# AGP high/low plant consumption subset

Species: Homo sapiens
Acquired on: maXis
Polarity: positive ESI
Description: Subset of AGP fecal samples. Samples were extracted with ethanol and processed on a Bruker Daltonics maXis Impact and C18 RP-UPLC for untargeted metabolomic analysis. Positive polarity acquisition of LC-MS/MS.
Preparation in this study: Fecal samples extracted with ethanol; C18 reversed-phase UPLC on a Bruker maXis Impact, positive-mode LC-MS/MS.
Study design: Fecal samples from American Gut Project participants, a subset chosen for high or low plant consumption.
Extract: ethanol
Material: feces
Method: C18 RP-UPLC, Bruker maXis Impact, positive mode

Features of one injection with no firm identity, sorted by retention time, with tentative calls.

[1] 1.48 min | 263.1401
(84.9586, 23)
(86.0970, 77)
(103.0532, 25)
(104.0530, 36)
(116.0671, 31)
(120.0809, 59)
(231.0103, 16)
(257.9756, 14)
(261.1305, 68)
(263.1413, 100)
Small ions: 120.0809 C8H10N+, 86.0970 C5H12N+. Formula: undetermined. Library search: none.

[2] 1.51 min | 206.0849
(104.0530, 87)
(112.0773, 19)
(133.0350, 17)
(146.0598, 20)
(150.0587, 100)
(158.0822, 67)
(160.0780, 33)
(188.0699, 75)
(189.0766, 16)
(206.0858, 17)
[M+H]+ of C8H15NO3S; a weak lead is N-propanoyl-methionine, CCC(=O)NC(CCSC)C(=O)O or something close to it. A better scan would help confirm this.
Chance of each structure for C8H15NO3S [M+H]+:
  N-propanoyl-methionine, CCC(=O)NC(CCSC)C(=O)O (0.40)
  not listed (0.60)
Annotated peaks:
  104.0530 C4H10NS+ (loss of C4H6O3)
  150.0587 C5H12NO2S+ (loss of C3H4O)
  158.0822 C7H12NO3+ (loss of CH4S)
  206.0858 precursor

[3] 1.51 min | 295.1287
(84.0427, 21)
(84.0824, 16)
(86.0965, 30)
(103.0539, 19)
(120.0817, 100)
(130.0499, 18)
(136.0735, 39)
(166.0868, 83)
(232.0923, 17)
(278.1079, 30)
Tentatively Glutamylphenylalanine, NC(CCC(=O)NC(Cc1ccccc1)C(=O)O)C(=O)O (C14H18N2O5, [M+H]+). Likely class: Carboxylic acids and derivatives.
Chance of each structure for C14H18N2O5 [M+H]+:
  Glutamylphenylalanine, NC(CCC(=O)NC(Cc1ccccc1)C(=O)O)C(=O)O (0.56)
  not listed (0.44)
Annotated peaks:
  86.0965 C5H12N+
  103.0539 C8H7+ (loss of C6H12N2O5)
  120.0817 C8H10N+ (loss of C6H9NO5)
  130.0499 C5H8NO3+ (loss of C9H11NO2)
  166.0868 C9H12NO2+ (loss of C5H7NO3)

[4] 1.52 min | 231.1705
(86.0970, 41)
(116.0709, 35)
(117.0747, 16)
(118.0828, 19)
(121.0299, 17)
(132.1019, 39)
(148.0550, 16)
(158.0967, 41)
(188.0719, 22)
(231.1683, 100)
Small ions: 132.1019 C6H14NO2+, 116.0709 C5H10NO2+, 86.0970 C5H12N+. Formula candidates: C11H23N2O3+ 0.11. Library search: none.

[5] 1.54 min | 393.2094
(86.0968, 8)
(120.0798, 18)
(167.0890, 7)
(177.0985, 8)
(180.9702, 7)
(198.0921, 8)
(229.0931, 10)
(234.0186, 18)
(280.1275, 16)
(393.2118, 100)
Small ions: 86.0968 C5H12N+. Formula: undetermined. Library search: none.

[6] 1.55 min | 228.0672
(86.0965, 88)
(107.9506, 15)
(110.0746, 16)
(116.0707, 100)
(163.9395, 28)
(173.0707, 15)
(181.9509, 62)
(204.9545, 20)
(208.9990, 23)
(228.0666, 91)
Tentative composition C8H15NNaO3S+. Another ion of the same compound would help confirm this. Some main peaks are unassigned, so the spectrum may be mixed.

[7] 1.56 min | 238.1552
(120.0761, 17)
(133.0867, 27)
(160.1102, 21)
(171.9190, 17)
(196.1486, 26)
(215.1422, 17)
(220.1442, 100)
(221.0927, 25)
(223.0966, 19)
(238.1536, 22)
Tentative composition C12H20N3O2+. Some main peaks are unassigned, so the spectrum may be mixed.

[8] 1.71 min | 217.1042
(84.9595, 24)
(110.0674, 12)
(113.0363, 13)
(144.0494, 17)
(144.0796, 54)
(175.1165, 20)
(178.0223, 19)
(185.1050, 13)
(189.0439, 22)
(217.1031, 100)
Formula: undetermined. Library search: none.

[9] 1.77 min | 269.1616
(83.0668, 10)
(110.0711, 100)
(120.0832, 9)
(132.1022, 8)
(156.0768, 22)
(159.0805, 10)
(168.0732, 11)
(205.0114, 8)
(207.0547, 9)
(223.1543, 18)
Likely formula C12H20N4O3 ([M+H]+, ion C12H21N4O3+). Likely class: Carboxylic acids and derivatives.
Chance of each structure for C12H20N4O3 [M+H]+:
  Histidinyl-Leucine, CC(C)CC(NC(=O)C(N)Cc1c[nH]cn1)C(=O)O (0.21)
  Histidinyl-Isoleucine, CCC(C)C(NC(=O)C(N)Cc1c[nH]cn1)C(=O)O (0.15)
  not listed (0.64)
Annotated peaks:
  110.0711 C5H8N3+ (loss of C7H13NO3)
  132.1022 C6H14NO2+ (loss of C6H7N3O)
  156.0768 C6H10N3O2+ (loss of C6H11NO)

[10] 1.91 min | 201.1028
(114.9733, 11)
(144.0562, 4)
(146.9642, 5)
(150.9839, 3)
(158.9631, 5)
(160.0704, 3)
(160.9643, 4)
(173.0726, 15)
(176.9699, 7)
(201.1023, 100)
Precursor loses C2H4 to 173.0726. Formula: undetermined. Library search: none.

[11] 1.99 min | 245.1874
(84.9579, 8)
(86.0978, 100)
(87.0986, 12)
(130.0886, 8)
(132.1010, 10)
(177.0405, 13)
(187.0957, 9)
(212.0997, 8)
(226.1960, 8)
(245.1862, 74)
Ion formula C12H25N2O3+; adduct and structure open. A better scan would help confirm this.

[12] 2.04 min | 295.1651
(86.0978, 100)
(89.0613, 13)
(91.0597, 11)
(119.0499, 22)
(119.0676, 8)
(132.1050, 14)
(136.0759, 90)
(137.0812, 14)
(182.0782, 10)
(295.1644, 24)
Likely formula C15H22N2O4 ([M+H]+, ion C15H23N2O4+).

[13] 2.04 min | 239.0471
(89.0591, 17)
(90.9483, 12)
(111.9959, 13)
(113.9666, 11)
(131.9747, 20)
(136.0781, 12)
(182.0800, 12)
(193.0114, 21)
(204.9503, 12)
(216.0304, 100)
Formula: undetermined. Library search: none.

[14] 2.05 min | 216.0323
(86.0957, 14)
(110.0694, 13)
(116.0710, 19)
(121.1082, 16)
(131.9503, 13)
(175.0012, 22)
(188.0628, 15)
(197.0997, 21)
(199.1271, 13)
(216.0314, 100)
Formula: undetermined. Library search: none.

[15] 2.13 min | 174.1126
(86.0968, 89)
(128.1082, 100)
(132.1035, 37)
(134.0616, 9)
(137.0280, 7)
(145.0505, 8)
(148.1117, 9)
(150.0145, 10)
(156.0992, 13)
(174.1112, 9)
Tentative composition C8H16NO3+. The call may need more than this one scan.
Chance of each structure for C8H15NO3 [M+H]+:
  N-acetyl-l-leucine, CC(=O)NC(CC(C)C)C(=O)O (0.13)
  N-Acetyl-allo-isoleucine, CCC(C)C(NC(C)=O)C(=O)O (0.03)
  not listed (0.84)
Annotated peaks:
  86.0968 C5H12N+ (loss of C3H4O3)
  128.1082 C7H14NO+ (loss of CH2O2)
  174.1112 precursor
